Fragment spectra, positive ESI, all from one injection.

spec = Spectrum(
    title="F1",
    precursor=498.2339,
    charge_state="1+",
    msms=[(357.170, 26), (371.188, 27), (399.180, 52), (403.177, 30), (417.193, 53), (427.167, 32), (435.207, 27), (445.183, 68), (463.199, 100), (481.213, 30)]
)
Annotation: Likely formula C24H32O10 ([M+NH4]+, ion C24H36NO10+). Retention 6.1 min.

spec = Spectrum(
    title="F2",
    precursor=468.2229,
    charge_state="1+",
    msms=[(327.159, 27, "C20H23O4+ (loss of C3H11NO5)"), (341.175, 28, "C21H25O4+ (loss of C2H9NO5)"), (369.170, 44, "C22H25O5+ (loss of CH9NO4)"), (369.208, 27), (387.181, 58, "C22H27O6+ (loss of CH7NO3)"), (405.194, 39), (415.170, 80), (415.216, 33), (433.184, 100), (451.198, 54, "C23H31O9+ (loss of NH3)")]
)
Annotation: Likely formula C23H30O9 ([M+NH4]+, ion C23H34NO9+). Retention 6.3 min.

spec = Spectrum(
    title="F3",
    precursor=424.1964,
    msms=[(315.159, 29, "C19H23O4+ (loss of C2H7NO4)"), (325.180, 28), (343.154, 47, "C20H23O5+ (loss of CH7NO3)"), (343.191, 40), (361.164, 48, "C20H25O6+ (loss of CH5NO2)"), (371.148, 38), (371.186, 42), (389.159, 100), (389.198, 61), (407.170, 74, "C21H27O8+ (loss of NH3)")]
)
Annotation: Likely formula C21H26O8 ([M+NH4]+, ion C21H30NO8+). Retention 6.5 min.

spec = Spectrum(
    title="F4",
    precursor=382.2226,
    msms=[(115.076, 39, "C6H11O2+"), (301.144, 52, "C18H21O4+ (loss of C2H11NO2)"), (301.180, 38, "C19H25O3+ (loss of CH7NO3)"), (319.154, 62, "C18H23O5+ (loss of C2H9NO)"), (329.138, 41), (329.175, 46, "C20H25O4+ (loss of 2 H2O + NH3)"), (347.149, 100), (347.186, 88, "C20H27O5+ (loss of H2O + NH3)"), (365.160, 97), (365.197, 35, "C20H29O6+ (loss of NH3)")]
)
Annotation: Likely formula C20H28O6 ([M+NH4]+, ion C20H32NO6+). Retention 6.4 min.

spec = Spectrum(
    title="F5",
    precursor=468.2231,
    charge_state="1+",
    msms=[(369.170, 58, "C22H25O5+ (loss of CH9NO4)"), (373.166, 34, "C21H25O6+ (loss of C2H9NO3)"), (387.142, 29), (387.181, 59, "C22H27O6+ (loss of CH7NO3)"), (397.162, 36), (405.197, 43), (415.175, 77, "C23H27O7+ (loss of 2 H2O + NH3)"), (433.142, 29), (433.190, 100), (451.205, 53)]
)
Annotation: Likely formula C23H30O9 ([M+NH4]+, ion C23H34NO9+). Retention 6.0 min.

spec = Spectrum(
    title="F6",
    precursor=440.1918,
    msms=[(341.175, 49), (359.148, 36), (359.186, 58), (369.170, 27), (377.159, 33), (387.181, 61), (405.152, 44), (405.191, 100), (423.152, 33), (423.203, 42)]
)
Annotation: Likely metal adduct ion. Retention 6.4 min.

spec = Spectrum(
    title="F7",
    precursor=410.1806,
    msms=[(311.164, 37), (329.138, 53, "C19H21O5+ (loss of CH7NO3)"), (329.175, 58), (347.149, 55, "C19H23O6+ (loss of CH5NO2)"), (357.132, 41), (357.170, 67), (375.143, 99), (375.181, 100), (393.154, 93, "C20H25O8+ (loss of NH3)"), (393.192, 60)]
)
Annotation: Likely formula C20H24O8 ([M+NH4]+, ion C20H28NO8+). Retention 6.0 min.

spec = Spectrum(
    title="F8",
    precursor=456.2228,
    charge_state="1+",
    msms=[(343.154, 28, "C20H23O5+ (loss of C2H11NO4)"), (357.170, 52, "C21H25O5+ (loss of CH9NO4)"), (375.143, 34), (375.181, 54, "C21H27O6+ (loss of CH7NO3)"), (385.163, 28), (393.148, 33), (403.176, 81, "C22H27O7+ (loss of 2 H2O + NH3)"), (421.143, 31), (421.191, 100), (439.207, 29)]
)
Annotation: Composition C22H34NO9+; not identified further. Retention 6.1 min.

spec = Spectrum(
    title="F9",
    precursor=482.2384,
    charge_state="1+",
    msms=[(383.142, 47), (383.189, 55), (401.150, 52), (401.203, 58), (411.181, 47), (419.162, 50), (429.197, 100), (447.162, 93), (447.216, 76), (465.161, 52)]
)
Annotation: Composition C24H36NO9+; not identified further. This scan alone may not settle the call. Retention 6.0 min.

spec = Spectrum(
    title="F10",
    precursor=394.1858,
    msms=[(285.149, 21, "C18H21O3+ (loss of C2H7NO4)"), (313.143, 46, "C19H21O4+ (loss of CH7NO3)"), (331.154, 50, "C19H23O5+ (loss of CH5NO2)"), (341.138, 32, "C20H21O5+ (loss of 2 H2O + NH3)"), (341.175, 27), (359.149, 81, "C20H23O6+ (loss of H2O + NH3)"), (359.187, 43), (377.158, 100), (377.198, 25), (394.185, 28, "C20H28NO7+ (precursor)")]
)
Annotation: Likely formula C20H24O7 ([M+NH4]+, ion C20H28NO7+). Retention 6.1 min.

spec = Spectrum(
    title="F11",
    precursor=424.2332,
    msms=[(297.149, 27, "C19H21O3+ (loss of C3H13NO4)"), (315.159, 30, "C19H23O4+ (loss of C3H11NO3)"), (343.154, 58, "C20H23O5+ (loss of C2H11NO2)"), (343.191, 33, "C21H27O4+ (loss of CH7NO3)"), (361.165, 56, "C20H25O6+ (loss of C2H9NO)"), (371.148, 43), (371.187, 41, "C22H27O5+ (loss of 2 H2O + NH3)"), (389.159, 100), (389.198, 45), (407.167, 94)]
)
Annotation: Likely formula C22H30O7 ([M+NH4]+, ion C22H34NO7+). Retention 6.2 min.

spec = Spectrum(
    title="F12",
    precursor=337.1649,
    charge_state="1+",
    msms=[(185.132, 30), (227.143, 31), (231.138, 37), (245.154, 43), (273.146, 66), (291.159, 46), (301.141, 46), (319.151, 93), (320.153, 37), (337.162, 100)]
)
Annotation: Precursor loses CH2O2 to 291.159. Retention 6.4 min.

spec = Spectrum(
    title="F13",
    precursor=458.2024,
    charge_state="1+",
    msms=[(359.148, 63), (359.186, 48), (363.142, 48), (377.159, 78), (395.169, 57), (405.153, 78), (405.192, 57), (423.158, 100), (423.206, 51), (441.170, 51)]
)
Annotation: Composition C21H32NO10+; not identified further. Another ion of the same compound would help confirm this. Retention 5.9 min.

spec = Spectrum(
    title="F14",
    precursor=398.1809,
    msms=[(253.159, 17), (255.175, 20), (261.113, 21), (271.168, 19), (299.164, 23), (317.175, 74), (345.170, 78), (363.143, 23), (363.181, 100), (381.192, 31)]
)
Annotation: Likely formula C19H24O8 ([M+NH4]+, ion C19H28NO8+). Retention 6.4 min.

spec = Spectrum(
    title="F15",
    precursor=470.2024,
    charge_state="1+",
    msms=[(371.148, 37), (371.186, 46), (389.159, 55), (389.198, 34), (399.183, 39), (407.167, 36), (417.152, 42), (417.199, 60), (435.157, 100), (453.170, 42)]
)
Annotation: Composition C22H32NO10+; not identified further. Retention 5.9 min.

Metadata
Source given for the study: Ocean Environmental Samples
Acquired on: Q Exactive
Study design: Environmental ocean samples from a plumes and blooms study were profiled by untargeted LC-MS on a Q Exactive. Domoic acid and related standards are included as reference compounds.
Method: Q Exactive LC-MS
Data set: 220420 PlumesBlooms EnvMetabOrbi
